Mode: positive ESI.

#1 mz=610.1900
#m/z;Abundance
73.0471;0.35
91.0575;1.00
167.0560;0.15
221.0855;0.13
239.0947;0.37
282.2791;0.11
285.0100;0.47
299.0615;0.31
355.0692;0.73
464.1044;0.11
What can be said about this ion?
Reads as siloxane background ion. Estimated probability 0.95. Elutes at 622 s.

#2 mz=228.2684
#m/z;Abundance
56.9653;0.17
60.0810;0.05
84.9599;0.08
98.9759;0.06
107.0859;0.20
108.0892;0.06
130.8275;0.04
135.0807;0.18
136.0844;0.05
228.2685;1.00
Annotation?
Best ion formula, uncertain: C15H34N+. Elutes at 332 s.

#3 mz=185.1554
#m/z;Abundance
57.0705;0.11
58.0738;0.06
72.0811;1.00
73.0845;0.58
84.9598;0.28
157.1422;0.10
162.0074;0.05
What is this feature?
Not annotated. Elutes at 202 s.

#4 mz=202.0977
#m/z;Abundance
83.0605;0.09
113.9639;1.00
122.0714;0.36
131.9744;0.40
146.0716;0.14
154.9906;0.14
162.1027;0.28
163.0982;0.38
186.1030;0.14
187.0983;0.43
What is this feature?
Best ion formula, uncertain: C11H12N3O+. A better scan would help confirm this. Some main peaks are unassigned, so the spectrum may be mixed. Elutes at 706 s.

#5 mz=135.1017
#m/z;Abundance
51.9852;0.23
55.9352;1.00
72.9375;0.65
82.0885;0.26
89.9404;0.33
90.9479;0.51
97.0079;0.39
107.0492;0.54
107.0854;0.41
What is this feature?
Best ion formula, uncertain: C6H15O3+. Some main peaks are unassigned, so the spectrum may be mixed. Elutes at 47 s.

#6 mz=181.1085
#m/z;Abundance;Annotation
82.0289;0.18;C4H4NO+ (C4H9N3 lost)
116.9720;1.00;
121.0762;0.26;C7H9N2+ (CH4N2O lost)
138.0663;0.15;C6H8N3O+ (C2H5N lost)
139.0867;0.52;C7H11N2O+ (CH2N2 lost)
139.0981;0.30;C6H11N4+ (C2H2O lost)
139.9879;0.23;
140.0818;0.43;C6H10N3O+ (C2H3N lost)
148.9622;0.16;
164.0821;0.98;C8H10N3O+ (NH3 lost)
What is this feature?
Ion formula C8H13N4O+; adduct and structure open. Estimated probability 0.98. Elutes at 703 s.

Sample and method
Mass spectrometer: Q Exactive
Sample: run type: blank
Title: SEED - Saliva Dataset
